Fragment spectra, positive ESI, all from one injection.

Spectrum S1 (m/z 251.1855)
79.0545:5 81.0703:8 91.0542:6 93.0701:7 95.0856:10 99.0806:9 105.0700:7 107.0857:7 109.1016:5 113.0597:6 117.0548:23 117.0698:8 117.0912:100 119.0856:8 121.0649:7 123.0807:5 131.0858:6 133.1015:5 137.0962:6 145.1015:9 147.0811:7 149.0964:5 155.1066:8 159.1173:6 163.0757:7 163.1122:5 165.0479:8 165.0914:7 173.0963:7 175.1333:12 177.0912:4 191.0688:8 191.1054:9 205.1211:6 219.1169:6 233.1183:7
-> Ranked ion formulas (unconfirmed): C12H27O5+ (score 0.54, explains 70%). Top candidate: [M+H]+ of C12H26O5. Under C12H27O5+: peaks explained: 175.1333 C9H19O3+, 163.1122 C11H15O+, 155.1066 C9H15O2+, 149.0964 C10H13O+, 137.0962 C9H13O+, 133.1015 C10H13+, 131.0858 C10H11+, 123.0807 C8H11O+, 121.0649 C8H9O+, 119.0856 C9H11+, 117.0912 C6H13O2+, 117.0698 C9H9+, 117.0548 C5H9O3+, 113.0597 C6H9O2+, 109.1016 C8H13+, 107.0857 C8H11+, 105.0700 C8H9+, 99.0806 C6H11O+, 95.0856 C7H11+, 93.0701 C7H9+, 91.0542 C7H7+, 81.0703 C6H9+, 79.0545 C6H7+. Observed at 4.7 min.

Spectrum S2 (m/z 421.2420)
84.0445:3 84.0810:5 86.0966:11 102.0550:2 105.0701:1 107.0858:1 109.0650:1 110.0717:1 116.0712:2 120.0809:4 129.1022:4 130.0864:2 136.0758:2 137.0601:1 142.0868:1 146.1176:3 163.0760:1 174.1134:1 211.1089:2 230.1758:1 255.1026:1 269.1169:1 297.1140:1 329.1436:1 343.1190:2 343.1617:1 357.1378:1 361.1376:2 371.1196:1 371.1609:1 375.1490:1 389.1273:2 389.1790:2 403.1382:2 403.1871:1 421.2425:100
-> Small ions: 174.1134 C8H16NO3+, 146.1176 C7H16NO2+, 142.0868 C7H12NO2+, 137.0601 C8H9O2+, 136.0758 C8H10NO+, 130.0864 C6H12NO2+, 129.1022 C6H13N2O+, 120.0809 C8H10N+, 116.0712 C5H10NO2+, 110.0717 C5H8N3+, 109.0650 C7H9O+, 107.0858 C8H11+, 105.0701 C8H9+, 102.0550 C4H8NO2+, 86.0966 C5H12N+, 84.0810 C5H10N+, 84.0445 C4H6NO+. Observed at 4.7 min.

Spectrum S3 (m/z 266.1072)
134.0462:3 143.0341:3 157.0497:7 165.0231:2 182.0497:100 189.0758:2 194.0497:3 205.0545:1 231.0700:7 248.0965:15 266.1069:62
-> Likely CSc1nc(NCC=C(C)CO)c2[nH]cnc2n1 (C11H15N5OS, [M+H]+). (p = 0.80). Observed at 4.7 min.
Peak formulas, by exact mass: 182.0497 C6H8N5S+ (*Nc1nc(SC)nc2nc[nH]c12); 231.0700 C11H11N4S+ (loss of H2O + NH3); 248.0965 C11H14N5S+ (loss of H2O); 266.1069 C11H16N5OS+ precursor
Ranked candidates for C11H15N5OS [M+H]+: 0.80 CSc1nc(NCC=C(C)CO)c2[nH]cnc2n1; 0.20 other

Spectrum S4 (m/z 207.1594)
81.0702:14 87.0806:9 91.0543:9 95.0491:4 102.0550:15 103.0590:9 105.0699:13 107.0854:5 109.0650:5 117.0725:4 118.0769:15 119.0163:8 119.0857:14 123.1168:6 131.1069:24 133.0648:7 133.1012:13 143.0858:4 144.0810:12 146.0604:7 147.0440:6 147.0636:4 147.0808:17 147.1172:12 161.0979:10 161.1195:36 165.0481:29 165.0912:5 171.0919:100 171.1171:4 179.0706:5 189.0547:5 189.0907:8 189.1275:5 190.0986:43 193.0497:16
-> Composition C10H23O4+; not identified further. A better scan would help confirm this. Much of the strong signal is not assigned to this ion. Observed at 4.7 min.

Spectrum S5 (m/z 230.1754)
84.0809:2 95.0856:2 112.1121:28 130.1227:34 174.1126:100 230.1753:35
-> Likely Icaridin, CCC(C)OC(=O)N1CCCCC1CCO (C12H23NO3, [M+H]+). (p = 0.81). Observed at 4.7 min.
Peak formulas, by exact mass: 112.1121 C7H14N+; 130.1227 C7H16NO+ (*N1CCCCC1CCO); 174.1126 C8H16NO3+ (*OC(=O)N1CCCCC1CCO); 230.1753 C12H24NO3+ precursor
Ranked candidates for C12H23NO3 [M+H]+: 0.81 Icaridin, CCC(C)OC(=O)N1CCCCC1CCO; 0.19 other

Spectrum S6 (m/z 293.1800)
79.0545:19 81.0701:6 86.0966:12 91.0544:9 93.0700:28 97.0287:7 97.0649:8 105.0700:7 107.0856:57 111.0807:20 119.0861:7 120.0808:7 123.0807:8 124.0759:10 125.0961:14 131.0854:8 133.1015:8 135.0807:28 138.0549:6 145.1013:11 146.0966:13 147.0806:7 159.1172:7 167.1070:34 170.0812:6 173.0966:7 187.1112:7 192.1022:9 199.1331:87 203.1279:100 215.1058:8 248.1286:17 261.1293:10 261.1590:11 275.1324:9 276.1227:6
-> Small ions: 159.1172 C12H15+, 146.0966 C10H12N+, 145.1013 C11H13+, 133.1015 C10H13+, 120.0808 C8H10N+, 119.0861 C9H11+, 107.0856 C8H11+, 93.0700 C7H9+, 91.0544 C7H7+, 86.0966 C5H12N+, 81.0701 C6H9+, 79.0545 C6H7+. Observed at 4.7 min.

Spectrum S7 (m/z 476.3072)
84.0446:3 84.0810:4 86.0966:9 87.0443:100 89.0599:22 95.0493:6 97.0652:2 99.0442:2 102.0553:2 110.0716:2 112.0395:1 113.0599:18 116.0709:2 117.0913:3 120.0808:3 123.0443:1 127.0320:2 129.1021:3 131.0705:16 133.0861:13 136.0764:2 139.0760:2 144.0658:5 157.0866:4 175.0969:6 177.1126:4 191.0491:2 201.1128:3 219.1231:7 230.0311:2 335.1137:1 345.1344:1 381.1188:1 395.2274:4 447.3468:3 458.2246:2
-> Likely decaethylene glycol, OCCOCCOCCOCCOCCOCCOCCOCCOCCOCCO (C20H42O11, [M+NH4]+). Likely class: Organooxygen compounds. (p = 0.71). Observed at 4.7 min.
Peak formulas, by exact mass: 87.0443 C4H7O2+; 89.0599 C4H9O2+ (*CCOCCO); 95.0493 C6H7O+; 113.0599 C6H9O2+; 131.0705 C6H11O3+; 133.0861 C6H13O3+ (*CCOCCOCCO); 175.0969 C8H15O4+; 219.1231 C10H19O5+; 395.2274 C18H35O9+ (loss of C2H11NO2)
Ranked candidates for C20H42O11 [M+NH4]+: 0.71 decaethylene glycol, OCCOCCOCCOCCOCCOCCOCCOCCOCCOCCO; 0.03 COC(COCCOCCOCCOCCOCCOCCOCCOCCO)OC; 0.26 other

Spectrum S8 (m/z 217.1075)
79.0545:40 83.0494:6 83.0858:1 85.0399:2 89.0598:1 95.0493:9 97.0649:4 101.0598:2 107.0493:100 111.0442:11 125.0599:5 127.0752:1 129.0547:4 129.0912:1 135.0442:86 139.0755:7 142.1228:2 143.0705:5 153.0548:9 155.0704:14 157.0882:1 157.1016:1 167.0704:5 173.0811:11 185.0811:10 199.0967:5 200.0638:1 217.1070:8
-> Best ion formula, uncertain: C10H17O5+. May be an in-source fragment. (p = 0.84). Observed at 4.7 min.
Peak formulas, by exact mass: 79.0545 C6H7+; 83.0494 C5H7O+; 95.0493 C6H7O+; 97.0649 C6H9O+; 107.0493 C7H7O+; 111.0442 C6H7O2+; 125.0599 C7H9O2+ (loss of C3H8O3); 129.0547 C6H9O3+ (loss of C4H8O2); 135.0442 C8H7O2+ (loss of C2H10O3); 139.0755 C8H11O2+ (loss of C2H6O3); 143.0705 C7H11O3+ (loss of C3H6O2); 153.0548 C8H9O3+ (loss of C2H8O2); 155.0704 C8H11O3+ (loss of C2H6O2); 167.0704 C9H11O3+ (loss of CH6O2); 173.0811 C8H13O4+ (loss of C2H4O); 185.0811 C9H13O4+ (loss of CH4O); 199.0967 C10H15O4+ (loss of H2O); 217.1070 C10H17O5+ precursor

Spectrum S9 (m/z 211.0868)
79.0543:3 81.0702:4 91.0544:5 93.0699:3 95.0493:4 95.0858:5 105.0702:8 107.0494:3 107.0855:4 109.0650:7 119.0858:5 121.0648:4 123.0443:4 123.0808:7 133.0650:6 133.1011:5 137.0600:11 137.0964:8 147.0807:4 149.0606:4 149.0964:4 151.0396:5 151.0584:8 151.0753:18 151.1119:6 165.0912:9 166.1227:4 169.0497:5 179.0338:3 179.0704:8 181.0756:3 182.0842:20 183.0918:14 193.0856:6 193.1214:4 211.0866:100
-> C13H11N2O+; most likely C13H10N2O as [M+H]+. No structure assigned. Observed at 4.8 min.

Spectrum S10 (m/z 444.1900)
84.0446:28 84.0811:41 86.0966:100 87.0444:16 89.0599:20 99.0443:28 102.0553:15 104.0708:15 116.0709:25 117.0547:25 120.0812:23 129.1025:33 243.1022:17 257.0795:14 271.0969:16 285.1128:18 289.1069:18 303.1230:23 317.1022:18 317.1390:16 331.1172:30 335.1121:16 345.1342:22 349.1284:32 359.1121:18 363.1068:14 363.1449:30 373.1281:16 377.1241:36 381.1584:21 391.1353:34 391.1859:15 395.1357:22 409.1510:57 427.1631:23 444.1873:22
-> Neutral losses: NH3 to 427.1631. Small ions: 129.1025 C6H13N2O+, 120.0812 C8H10N+, 117.0547 C5H9O3+, 116.0709 C5H10NO2+, 104.0708 C4H10NO2+, 102.0553 C4H8NO2+, 99.0443 C5H7O2+, 89.0599 C4H9O2+, 87.0444 C4H7O2+, 86.0966 C5H12N+, 84.0811 C5H10N+, 84.0446 C4H6NO+. Ranked ion formulas (unconfirmed): C21H26N5O6+ (score 0.09, explains 91%). Observed at 4.8 min.

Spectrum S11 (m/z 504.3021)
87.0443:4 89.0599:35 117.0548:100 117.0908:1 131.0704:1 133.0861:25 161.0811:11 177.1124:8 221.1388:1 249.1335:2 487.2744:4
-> Likely COC(=O)COCCOCCOCCOCCOCCOCCOCCOCCOCCO (C21H42O12, [M+NH4]+). Likely class: Carboxylic acids and derivatives. (p = 0.78). Observed at 4.8 min.
Peak formulas, by exact mass: 87.0443 C4H7O2+; 89.0599 C4H9O2+ (*CCOCCO); 117.0548 C5H9O3+; 133.0861 C6H13O3+ (*CCOCCOCCO); 161.0811 C7H13O4+; 177.1124 C8H17O4+ (*CCOCCOCCOCCO)
Ranked candidates for C21H42O12 [M+NH4]+: 0.78 COC(=O)COCCOCCOCCOCCOCCOCCOCCOCCOCCO; 0.22 other

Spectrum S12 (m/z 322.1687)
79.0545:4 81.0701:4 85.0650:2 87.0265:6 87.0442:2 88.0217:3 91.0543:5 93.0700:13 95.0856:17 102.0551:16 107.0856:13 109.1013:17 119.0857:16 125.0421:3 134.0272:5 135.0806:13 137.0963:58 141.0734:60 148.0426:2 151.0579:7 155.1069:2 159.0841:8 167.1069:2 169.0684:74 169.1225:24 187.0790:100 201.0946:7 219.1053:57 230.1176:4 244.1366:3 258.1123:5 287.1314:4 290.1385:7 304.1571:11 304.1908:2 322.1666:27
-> Best ion formula, uncertain: C14H28NO5S+. (p = 0.72). Observed at 4.8 min.
Peak formulas, by exact mass: 79.0545 C6H7+; 81.0701 C6H9+; 87.0265 C4H7S+; 91.0543 C7H7+; 93.0700 C7H9+; 95.0856 C7H11+; 102.0551 C4H8NO2+; 107.0856 C8H11+; 109.1013 C8H13+; 119.0857 C9H11+; 134.0272 C4H8NO2S+; 135.0806 C9H11O+; 137.0963 C9H13O+; 141.0734 C8H13S+; 151.0579 C9H11S+; 159.0841 C8H15OS+; 169.0684 C9H13OS+; 169.1225 C10H17O2+; 187.0790 C9H15O2S+; 201.0946 C10H17O2S+; 219.1053 C10H19O3S+; 304.1571 C14H26NO4S+ (loss of H2O); 322.1666 C14H28NO5S+ precursor

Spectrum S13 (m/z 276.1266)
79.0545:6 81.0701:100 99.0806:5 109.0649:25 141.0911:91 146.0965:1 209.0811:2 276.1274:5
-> Best ion formula, uncertain: C12H22NO4S+. (p = 0.67). Observed at 4.8 min.
Peak formulas, by exact mass: 79.0545 C6H7+; 81.0701 C6H9+; 99.0806 C6H11O+; 109.0649 C7H9O+; 141.0911 C8H13O2+; 276.1274 C12H22NO4S+ precursor

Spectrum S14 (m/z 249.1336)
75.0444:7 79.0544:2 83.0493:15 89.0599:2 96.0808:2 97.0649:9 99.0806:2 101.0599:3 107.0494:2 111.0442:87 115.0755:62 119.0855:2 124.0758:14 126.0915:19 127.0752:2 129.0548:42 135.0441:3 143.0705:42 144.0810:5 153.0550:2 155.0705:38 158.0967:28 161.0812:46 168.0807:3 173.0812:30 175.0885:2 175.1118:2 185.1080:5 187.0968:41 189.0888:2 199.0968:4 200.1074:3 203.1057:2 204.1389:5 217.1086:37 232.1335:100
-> C11H21O6+; most likely C11H20O6 as [M+H]+. No structure assigned. (p = 0.95). Observed at 4.8 min.
Peak formulas, by exact mass: 75.0444 C3H7O2+; 83.0493 C5H7O+; 97.0649 C6H9O+; 111.0442 C6H7O2+; 115.0755 C6H11O2+; 129.0548 C6H9O3+; 143.0705 C7H11O3+; 155.0705 C8H11O3+ (loss of C3H10O3); 161.0812 C7H13O4+ (loss of C4H8O2); 173.0812 C8H13O4+ (loss of C3H8O2); 187.0968 C9H15O4+ (loss of C2H6O2); 199.0968 C10H15O4+ (loss of CH6O2)
Ranked candidates for C11H20O6 [M+H]+: 0.13 6-O-[2-(2-hydroxyethoxy)ethyl] 1-O-methyl hexanedioate, COC(=O)CCCCC(=O)OCCOCCO (in silico); 0.04 O=C(O)CCCCCC(=O)OCCOCCO (in silico); 0.83 other

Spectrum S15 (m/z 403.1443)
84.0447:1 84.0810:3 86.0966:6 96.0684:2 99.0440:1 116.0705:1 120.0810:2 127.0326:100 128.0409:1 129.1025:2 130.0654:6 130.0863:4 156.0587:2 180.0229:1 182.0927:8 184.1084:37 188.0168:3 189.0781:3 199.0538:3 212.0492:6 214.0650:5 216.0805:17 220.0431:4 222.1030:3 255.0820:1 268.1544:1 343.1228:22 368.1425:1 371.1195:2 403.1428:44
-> C19H23N4O4S+; most likely C19H22N4O4S as [M+H]+. No structure assigned. (p = 0.83). Observed at 4.8 min.
Peak formulas, by exact mass: 86.0966 C5H12N+; 127.0326 C5H7N2S+; 130.0654 C9H8N+; 182.0927 C8H12N3O2+; 184.1084 C8H14N3O2+; 220.0431 C11H10NO2S+; 343.1228 C17H19N4O2S+ (loss of C2H4O2); 403.1428 C19H23N4O4S+ precursor

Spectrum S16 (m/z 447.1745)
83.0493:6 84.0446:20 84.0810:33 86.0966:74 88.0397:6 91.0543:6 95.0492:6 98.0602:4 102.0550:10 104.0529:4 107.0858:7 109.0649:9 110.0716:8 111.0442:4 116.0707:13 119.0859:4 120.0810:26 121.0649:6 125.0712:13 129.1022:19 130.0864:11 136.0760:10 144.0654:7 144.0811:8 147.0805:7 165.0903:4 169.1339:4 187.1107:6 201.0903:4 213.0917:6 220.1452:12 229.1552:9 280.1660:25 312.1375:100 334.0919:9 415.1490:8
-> Small ions: 144.0811 C10H10N+, 144.0654 C6H10NO3+, 136.0760 C8H10NO+, 130.0864 C6H12NO2+, 129.1022 C6H13N2O+, 125.0712 C6H9N2O+, 121.0649 C8H9O+, 120.0810 C8H10N+, 116.0707 C5H10NO2+, 110.0716 C5H8N3+, 109.0649 C7H9O+, 107.0858 C8H11+, 102.0550 C4H8NO2+, 95.0492 C6H7O+, 91.0543 C7H7+, 88.0397 C3H6NO2+, 86.0966 C5H12N+, 84.0810 C5H10N+, 84.0446 C4H6NO+, 83.0493 C5H7O+. Observed at 4.8 min.

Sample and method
Source given for the study: environmental samples
Mass spectrometer: Q Exactive
Study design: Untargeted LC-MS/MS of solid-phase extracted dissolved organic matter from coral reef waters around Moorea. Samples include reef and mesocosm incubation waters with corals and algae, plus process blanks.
Extract: solid-phase extraction (PPL)
Material: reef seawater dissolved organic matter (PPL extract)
Setting: coral reef, Moorea
Study: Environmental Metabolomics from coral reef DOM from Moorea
